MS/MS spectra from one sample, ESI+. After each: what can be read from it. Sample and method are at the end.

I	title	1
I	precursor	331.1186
(149.0604, 100) = C9H9O2+|(123.0444, 38) = C7H7O2+|(161.0606, 36) = C10H9O2+|(165.0558, 10) = C9H9O3+|(150.0641, 10)|(152.0716, 9)|(121.0656, 9) = C8H9O+|(295.0972, 7) = C18H15O4+|(280.0732, 5)|(277.0857, 5) = C18H13O3+|
(225.0934, 4) = C15H13O2+|(162.0643, 4)|(170.0823, 4)|(137.0600, 3)|(124.0481, 3)|(252.0796, 3)|(175.0756, 3)|(103.0549, 2)
Annotation: Best ion formula, uncertain: C18H19O6+. This scan alone may not settle the call. Eluted at 3.4 min.

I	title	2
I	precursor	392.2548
(159.0926, 100) = C10H11N2+|(86.0975, 82) = C5H12N+|(199.1815, 40) = C11H23N2O+|(170.0598, 39) = C11H8NO+|(130.0659, 35) = C9H8N+|(132.0806, 32) = C9H10N+|(120.0806, 31) = C8H10N+|(245.0943, 27)|(188.0743, 26)|(110.0725, 24) = C5H8N3+|
(147.1140, 18) = C6H15N2O2+|(144.0814, 18) = C10H10N+|(180.1004, 17)|(136.0759, 16) = C8H10NO+|(160.0937, 15)|(166.0871, 14) = C9H12NO2+|(377.2808, 13)|(109.1032, 13) = C8H13+
Annotation: C21H34N3O4+; most likely C21H33N3O4 as [M+H]+. No structure assigned. Eluted at 3.7 min.
Possible structures for C21H33N3O4 [M+H]+ (probability): Leu-Leu-Phe, CC(C)CC(N)C(=O)NC(CC(C)C)C(=O)NC(Cc1ccccc1)C(=O)O, p=8%; Ile-Leu-Phe, CCC(C)C(N)C(=O)NC(CC(C)C)C(=O)NC(Cc1ccccc1)C(=O)O, p=4%; Leu-Ile-Phe, CCC(C)C(NC(=O)C(N)CC(C)C)C(=O)NC(Cc1ccccc1)C(=O)O, p=3%; none of these, p=85%

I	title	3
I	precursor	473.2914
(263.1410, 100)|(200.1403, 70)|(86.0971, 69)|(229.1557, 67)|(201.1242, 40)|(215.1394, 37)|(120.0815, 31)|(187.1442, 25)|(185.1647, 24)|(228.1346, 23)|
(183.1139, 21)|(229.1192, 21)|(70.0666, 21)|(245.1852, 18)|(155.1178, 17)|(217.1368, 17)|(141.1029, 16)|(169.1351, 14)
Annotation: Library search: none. No confident formula. Fragments with one fitting formula: 86.0971 C5H12N+, 70.0666 C4H8N+. Possible markers: 86.0971 (leucine or isoleucine immonium), 70.0666 (proline immonium). Eluted at 3.8 min.

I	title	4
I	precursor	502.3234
(173.1291, 100) = C8H17N2O2+|(171.1132, 97) = C8H15N2O2+|(86.0969, 92) = C5H12N+|(258.1444, 86)|(120.0812, 85) = C8H10N+|(240.1355, 81) = C11H18N3O3+|(159.0922, 80) = C10H11N2+|(201.1239, 42) = C9H17N2O3+|(229.1559, 40) = C11H21N2O3+|(343.2335, 28) = C16H31N4O4+|
(136.0755, 27) = C8H10NO+|(325.2256, 25)|(212.1402, 25) = C10H18N3O2+|(187.1086, 23) = C8H15N2O3+|(245.1875, 21) = C12H25N2O3+|(263.1400, 20) = C14H19N2O3+|(270.1804, 18)|(143.1182, 18) = C7H15N2O+
Annotation: Best ion formula, uncertain: C23H44N5O7+. Eluted at 3.7 min.

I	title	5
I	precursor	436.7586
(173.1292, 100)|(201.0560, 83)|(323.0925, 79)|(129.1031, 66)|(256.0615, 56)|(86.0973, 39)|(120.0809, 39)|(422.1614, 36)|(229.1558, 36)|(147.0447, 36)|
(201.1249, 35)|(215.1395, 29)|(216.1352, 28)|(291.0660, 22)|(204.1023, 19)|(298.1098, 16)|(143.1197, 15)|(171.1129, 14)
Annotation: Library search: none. No confident formula. Fragments with one fitting formula: 86.0973 C5H12N+. Possible markers: 86.0973 (leucine or isoleucine immonium). Eluted at 3.5 min.

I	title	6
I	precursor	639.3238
(263.1399, 100) = C14H19N2O3+|(295.1661, 75) = C15H23N2O4+|(313.1767, 62) = C15H25N2O5+|(323.1611, 55) = C16H23N2O5+|(331.1875, 47) = C15H27N2O6+|(265.1556, 42) = C14H21N2O3+|(293.1502, 37) = C15H21N2O4+|(279.1350, 37) = C14H19N2O4+|(116.0712, 35) = C5H10NO2+|(341.1717, 33)|
(470.2290, 29)|(218.1030, 27) = C9H16NO5+|(120.0815, 26) = C8H10N+|(440.2188, 25)|(251.1401, 25) = C13H19N2O3+|(359.1830, 20)|(236.1137, 19) = C9H18NO6+|(269.1504, 18) = C13H21N2O4+
Annotation: Best ion formula, uncertain: C30H47N4O11+. Eluted at 3.5 min.
Possible structures for C30H46N4O11 [M+H]+ (probability): CC(C)CC(NC(=O)C(NCC(=O)C(O)C(O)C(O)CO)C(C)O)C(=O)NC(Cc1ccccc1)C(=O)N1CCCC1C(=O)O (in silico), p=14%; none of these, p=86%

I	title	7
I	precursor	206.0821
(146.0609, 100) = C9H8NO+|(128.0503, 44) = C9H6N+|(132.0451, 13) = C8H6NO+|(147.0652, 7)|(129.0526, 3)|(118.0645, 3)
Annotation: C11H12NO3+; most likely C11H11NO3 as [M+H]+. No structure assigned. Eluted at 3.7 min.

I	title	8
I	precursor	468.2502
(177.0552, 100) = C10H9O3+|(147.0449, 46) = C9H7O2+|(234.1136, 45) = C13H16NO3+|(204.1017, 41) = C12H14NO2+|(292.2033, 30) = C16H26N3O2+|(322.2135, 29) = C17H28N3O3+|(145.0288, 25) = C9H5O2+|(136.0762, 16) = C8H10NO+|(178.0581, 15)|(120.0818, 15) = C8H10N+|
(468.2500, 14) = precursor|(86.0970, 13) = C5H12N+|(275.1772, 12)|(305.1867, 10) = C17H25N2O3+|(323.2162, 8)|(235.1175, 8)|(129.1043, 8) = C6H13N2O+|(159.0916, 8) = C10H11N2+
Annotation: [M+H]+ of C26H33N3O5; a weak lead is COc1cc(C=CC(=O)NCCCCNCCCNC(=O)C=Cc2ccc(O)cc2)ccc1O or something close to it. Eluted at 3.6 min.
Possible structures for C26H33N3O5 [M+H]+ (probability): COc1cc(C=CC(=O)NCCCCNCCCNC(=O)C=Cc2ccc(O)cc2)ccc1O, p=6%; COc1cc(C=CC(=O)NCCCNCCCCNC(=O)C=Cc2ccc(O)cc2)ccc1O, p=5%; COc1cc(C=CC(=O)N(CCCCN)CCCNC(=O)C=Cc2ccc(O)cc2)ccc1O, p=4%; COc1cc(C=CC(=O)N(CCCN)CCCCNC(=O)C=Cc2ccc(O)cc2)ccc1O, p=4%; COc1cc(C=CC(=O)NCCCN(CCCCN)C(=O)C=Cc2ccc(O)cc2)ccc1O, p=3%; none of these, p=78%

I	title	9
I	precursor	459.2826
(201.1238, 100) = C9H17N2O3+|(187.1085, 77) = C8H15N2O3+|(86.0975, 75) = C5H12N+|(200.1387, 38) = C9H18N3O2+|(120.0817, 35) = C8H10N+|(72.0814, 35) = C4H10N+|(171.1505, 29) = C9H19N2O+|(136.0766, 29) = C8H10NO+|(245.1856, 28) = C12H25N2O3+|(214.1197, 27) = C9H16N3O3+|
(263.1409, 26)|(371.1133, 23)|(215.1038, 23) = C9H15N2O4+|(229.1192, 22) = C10H17N2O4+|(183.1142, 20) = C9H15N2O2+|(323.0919, 18)|(132.1025, 17) = C6H14NO2+|(129.1024, 17) = C6H13N2O+
Annotation: Best ion formula, uncertain: C21H39N4O7+. This scan alone may not settle the call. Eluted at 3.6 min.

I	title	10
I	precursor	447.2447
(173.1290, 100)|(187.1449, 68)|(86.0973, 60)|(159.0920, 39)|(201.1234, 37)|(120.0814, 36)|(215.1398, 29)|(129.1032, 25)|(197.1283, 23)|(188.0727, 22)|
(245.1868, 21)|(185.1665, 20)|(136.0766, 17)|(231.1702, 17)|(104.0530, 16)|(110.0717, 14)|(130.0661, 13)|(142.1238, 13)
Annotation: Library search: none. No confident formula. Fragments with one fitting formula: 130.0661 C9H8N+, 86.0973 C5H12N+. Possible markers: 86.0973 (leucine or isoleucine immonium). Eluted at 3.6 min.

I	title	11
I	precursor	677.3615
(171.1135, 100) = C8H15N2O2+|(319.1425, 85)|(86.0968, 83) = C5H12N+|(120.0818, 80) = C8H10N+|(677.3577, 68) = precursor|(228.1364, 58)|(172.0727, 55) = C6H10N3O3+|(285.1578, 54)|(387.2037, 49)|(223.1068, 44)|
(342.1793, 37)|(215.1388, 36)|(187.1069, 36)|(136.0764, 35) = C8H10NO+|(455.2635, 33)|(284.1969, 31)|(489.2466, 31)|(201.1214, 30)
Annotation: Best ion formula, uncertain: C31H49N8O9+. Eluted at 3.4 min.

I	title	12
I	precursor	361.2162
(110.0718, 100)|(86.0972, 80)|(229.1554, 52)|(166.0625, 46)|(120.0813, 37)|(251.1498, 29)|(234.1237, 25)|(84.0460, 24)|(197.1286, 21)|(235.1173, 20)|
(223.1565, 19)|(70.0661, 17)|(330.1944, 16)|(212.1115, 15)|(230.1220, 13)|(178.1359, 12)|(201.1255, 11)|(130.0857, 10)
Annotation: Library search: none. Candidate ion formulas, none certain: C17H33N2O4S+ (score 0.12, explains 88%). Fragments with one fitting formula: 86.0972 C5H12N+, 84.0460 C4H6NO+, 70.0661 C4H8N+. Possible markers: 86.0972 (leucine or isoleucine immonium), 84.0460 (glutamate or glutamine fragment), 70.0661 (proline immonium). Eluted at 3.4 min.

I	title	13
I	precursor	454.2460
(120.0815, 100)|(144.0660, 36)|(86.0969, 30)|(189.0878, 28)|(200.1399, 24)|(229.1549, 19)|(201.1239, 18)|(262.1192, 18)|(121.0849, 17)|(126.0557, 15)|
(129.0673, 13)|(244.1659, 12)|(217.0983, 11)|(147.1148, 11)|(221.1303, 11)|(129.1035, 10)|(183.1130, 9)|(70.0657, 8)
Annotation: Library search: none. No confident formula. Fragments with one fitting formula: 86.0969 C5H12N+, 70.0657 C4H8N+. Possible markers: 86.0969 (leucine or isoleucine immonium). Eluted at 3.5 min.

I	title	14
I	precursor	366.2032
(173.1289, 100) = C8H17N2O2+|(86.0972, 30) = C5H12N+|(120.0814, 26) = C8H10N+|(128.1075, 8) = C7H14NO+|(174.1320, 8)|(166.0880, 5) = C9H12NO2+|(201.1225, 4) = C9H17N2O3+|(87.0564, 3)|(110.0713, 3)|(121.0853, 3)|
(87.0992, 3)|(136.0769, 2)|(129.1061, 2)
Annotation: [M+H]+ of C18H27N3O5; a weak lead is Ser-Leu-Phe, CC(C)CC(NC(=O)C(N)CO)C(=O)NC(Cc1ccccc1)C(=O)O or something close to it. Class: Polypeptides. Eluted at 3.5 min.
Possible structures for C18H27N3O5 [M+H]+ (probability): Ser-Leu-Phe, CC(C)CC(NC(=O)C(N)CO)C(=O)NC(Cc1ccccc1)C(=O)O, p=26%; Ser-Ile-Phe, CCC(C)C(NC(=O)C(N)CO)C(=O)NC(Cc1ccccc1)C(=O)O, p=7%; none of these, p=67%

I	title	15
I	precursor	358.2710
(86.0972, 100) = C5H12N+|(199.1819, 43) = C11H23N2O+|(245.1858, 16) = C12H25N2O3+|(132.1022, 6) = C6H14NO2+|(227.1762, 5) = C12H23N2O2+|(200.1846, 4)|(87.1014, 4)|(120.0820, 4) = C8H10N+|(136.0757, 2)|(105.0698, 2)|
(147.1192, 2)|(69.0702, 2)|(107.0504, 2)
Annotation: C18H36N3O4+; most likely C18H35N3O4 as [M+H]+. No structure assigned. Eluted at 3.6 min.
Possible structures for C18H35N3O4 [M+H]+ (probability): Leu-leu-leu, CC(C)CC(N)C(=O)NC(CC(C)C)C(=O)NC(CC(C)C)C(=O)O, p=15%; Ile-Ile-Ile, CCC(C)C(N)C(=O)NC(C(=O)NC(C(=O)O)C(C)CC)C(C)CC, p=4%; none of these, p=81%

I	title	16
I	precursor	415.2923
(86.0969, 100) = C5H12N+|(157.1347, 77) = C8H17N2O+|(143.1190, 62) = C7H15N2O+|(120.0814, 54) = C8H10N+|(171.1135, 37) = C8H15N2O2+|(185.1290, 32) = C9H17N2O2+|(159.0920, 29) = C10H11N2+|(245.1864, 21) = C12H25N2O3+|(141.1018, 20) = C7H13N2O+|(129.1031, 19) = C6H13N2O+|
(110.0716, 19) = C5H8N3+|(231.1704, 19) = C11H23N2O3+|(413.2555, 18)|(169.1352, 18) = C9H17N2O+|(132.1020, 13) = C6H14NO2+|(72.0827, 12) = C4H10N+|(70.0674, 11)|(158.1347, 11)
Annotation: Best ion formula, uncertain: C20H39N4O5+. Eluted at 3.6 min.

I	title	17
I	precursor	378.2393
(86.0975, 100) = C5H12N+|(185.1650, 64) = C10H21N2O+|(120.0816, 57) = C8H10N+|(172.1161, 46)|(217.1374, 32)|(166.0869, 17) = C9H12NO2+|(72.0817, 15) = C4H10N+|(229.1548, 12) = C11H21N2O3+|(110.0719, 8) = C5H8N3+|(104.0532, 8)|
(265.1542, 7) = C14H21N2O3+|(121.0836, 7)|(186.1691, 7)|(213.1597, 6) = C11H21N2O2+|(173.1209, 6)|(87.1007, 5)|(70.0663, 5) = C4H8N+|(169.1351, 5) = C9H17N2O+
Annotation: [M+H]+ of C20H31N3O4; a weak lead is Val-Leu-Phe, CC(C)CC(NC(=O)C(N)C(C)C)C(=O)NC(Cc1ccccc1)C(=O)O or something close to it. Class: Polypeptides. Eluted at 3.5 min.

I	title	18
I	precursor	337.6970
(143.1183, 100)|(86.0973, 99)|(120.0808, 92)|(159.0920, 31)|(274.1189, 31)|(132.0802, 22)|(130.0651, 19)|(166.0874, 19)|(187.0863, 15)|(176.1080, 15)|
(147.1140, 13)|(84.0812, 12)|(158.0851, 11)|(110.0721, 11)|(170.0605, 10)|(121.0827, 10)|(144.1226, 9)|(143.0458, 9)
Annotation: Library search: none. No confident formula. Fragments with one fitting formula: 86.0973 C5H12N+, 84.0812 C5H10N+. Possible markers: 86.0973 (leucine or isoleucine immonium). Eluted at 3.4 min.

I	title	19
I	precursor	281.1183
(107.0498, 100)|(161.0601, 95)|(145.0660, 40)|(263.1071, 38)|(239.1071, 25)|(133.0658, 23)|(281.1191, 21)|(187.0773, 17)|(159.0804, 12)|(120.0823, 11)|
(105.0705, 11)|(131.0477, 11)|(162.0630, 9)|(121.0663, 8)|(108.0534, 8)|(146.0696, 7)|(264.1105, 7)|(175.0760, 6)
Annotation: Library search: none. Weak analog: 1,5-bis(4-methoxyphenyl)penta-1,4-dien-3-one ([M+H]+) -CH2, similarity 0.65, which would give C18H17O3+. No confident formula. Mass differences fit H2O to 263.1071, C2H2O to 239.1071. Eluted at 3.7 min.

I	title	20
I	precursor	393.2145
(201.1239, 100) = C9H17N2O3+|(120.0815, 92) = C8H10N+|(86.0970, 29) = C5H12N+|(156.1025, 21) = C8H14NO2+|(141.1023, 16) = C7H13N2O+|(166.0871, 14) = C9H12NO2+|(104.0547, 14)|(263.1411, 13) = C14H19N2O3+|(136.0775, 13) = C8H10NO+|(110.0723, 13) = C5H8N3+|
(155.1186, 12) = C8H15N2O+|(121.0858, 11)|(70.0662, 10) = C4H8N+|(130.0669, 9) = C9H8N+|(175.0861, 8) = C10H11N2O+|(202.1259, 8)|(129.1034, 8) = C6H13N2O+|(217.0993, 7) = C12H13N2O2+
Annotation: C19H29N4O5+; most likely C19H28N4O5 as [M+H]+. No structure assigned. Class: Polypeptides. Eluted at 3.5 min.
Possible structures for C19H28N4O5 [M+H]+ (probability): Asn-Phe-Leu, CC(C)CC(NC(=O)C(Cc1ccccc1)NC(=O)C(N)CC(N)=O)C(=O)O, p=30%; Asn-Phe-Ile, CCC(C)C(NC(=O)C(Cc1ccccc1)NC(=O)C(N)CC(N)=O)C(=O)O, p=9%; none of these, p=61%

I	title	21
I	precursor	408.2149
(120.0810, 100) = C8H10N+|(196.1443, 31) = C10H18N3O+|(197.1277, 28) = C10H17N2O2+|(86.0972, 27) = C5H12N+|(231.1138, 25) = C13H15N2O2+|(249.1237, 23) = C13H17N2O3+|(166.0874, 18) = C9H12NO2+|(110.0710, 16) = C5H8N3+|(293.0824, 14)|(84.0447, 12) = C4H6NO+|
(186.0928, 11) = C12H12NO+|(214.1556, 9) = C10H20N3O2+|(215.1419, 9)|(121.0834, 8)|(136.0778, 8) = C8H10NO+|(224.1401, 8) = C11H18N3O2+|(141.0672, 6) = C6H9N2O2+|(277.1177, 6) = C14H17N2O4+
Annotation: [M+H]+ of C20H29N3O6; a weak lead is Glu-Leu-Phe, CC(C)CC(NC(=O)C(N)CCC(=O)O)C(=O)NC(Cc1ccccc1)C(=O)O or something close to it. Class: Polypeptides. Eluted at 3.4 min.
Possible structures for C20H29N3O6 [M+H]+ (probability): Glu-Leu-Phe, CC(C)CC(NC(=O)C(N)CCC(=O)O)C(=O)NC(Cc1ccccc1)C(=O)O, p=56%; Glu-Ile-Phe, CCC(C)C(NC(=O)C(N)CCC(=O)O)C(=O)NC(Cc1ccccc1)C(=O)O, p=9%; none of these, p=35%

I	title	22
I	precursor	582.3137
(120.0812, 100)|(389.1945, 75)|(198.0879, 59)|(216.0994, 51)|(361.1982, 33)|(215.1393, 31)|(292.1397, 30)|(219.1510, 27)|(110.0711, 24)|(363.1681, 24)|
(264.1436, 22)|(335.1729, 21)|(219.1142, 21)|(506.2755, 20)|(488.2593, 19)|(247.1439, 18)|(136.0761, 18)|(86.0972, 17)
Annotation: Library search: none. No confident formula. Fragments with one fitting formula: 86.0972 C5H12N+. Possible markers: 86.0972 (leucine or isoleucine immonium). Eluted at 3.5 min.

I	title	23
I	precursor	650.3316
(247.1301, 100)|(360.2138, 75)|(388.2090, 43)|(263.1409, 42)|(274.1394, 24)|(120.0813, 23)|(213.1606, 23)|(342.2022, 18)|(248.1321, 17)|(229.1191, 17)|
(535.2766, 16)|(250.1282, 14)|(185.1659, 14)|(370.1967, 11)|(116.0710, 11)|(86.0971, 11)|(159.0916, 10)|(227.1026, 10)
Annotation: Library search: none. No confident formula. Fragments with one fitting formula: 116.0710 C5H10NO2+, 86.0971 C5H12N+. Eluted at 3.8 min.

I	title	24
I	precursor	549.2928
(146.0816, 100) = C6H12NO3+|(259.1656, 82) = C12H23N2O4+|(263.1397, 48) = C14H19N2O3+|(287.1609, 35) = C13H23N2O5+|(116.0709, 31) = C5H10NO2+|(120.0814, 25) = C8H10N+|(239.1760, 23) = C13H23N2O2+|(100.0761, 13) = C5H10NO+|(260.1694, 12)|(267.1710, 10) = C14H23N2O3+|
(264.1423, 9)|(86.0968, 7) = C5H12N+|(288.1627, 7)|(159.0920, 6) = C10H11N2+|(147.0845, 6)|(434.2291, 5) = C22H32N3O6+|(213.1594, 5) = C11H21N2O2+|(126.0919, 4) = C7H12NO+
Annotation: Best ion formula, uncertain: C27H41N4O8+. Eluted at 3.7 min.

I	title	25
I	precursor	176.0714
(130.0653, 100) = C9H8N+ indolylmethyl (quinolinium)|(103.0556, 16) = C8H7+|(131.0690, 12)|(91.0535, 4)|(117.0587, 3)|(119.0492, 3)|(128.0507, 2)
Annotation: Likely Indole-3-acetic acid, O=C(O)Cc1c[nH]c2ccccc12 (C10H9NO2, [M+H]+). Class: Indoles and derivatives. Eluted at 3.6 min.
Possible structures for C10H9NO2 [M+H]+ (probability): Indole-3-acetic acid, O=C(O)Cc1c[nH]c2ccccc12, p=71%; none of these, p=29%

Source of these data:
Organism or sample type: Mus musculus
Acquired on: maXis
Preparation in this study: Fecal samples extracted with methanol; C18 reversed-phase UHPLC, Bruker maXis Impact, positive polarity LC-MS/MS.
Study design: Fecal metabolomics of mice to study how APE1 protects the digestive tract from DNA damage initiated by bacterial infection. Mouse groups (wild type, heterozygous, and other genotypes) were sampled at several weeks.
Extract: methanol
Material: feces
Method: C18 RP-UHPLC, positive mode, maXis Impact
Study: SEED Mouse Fecal
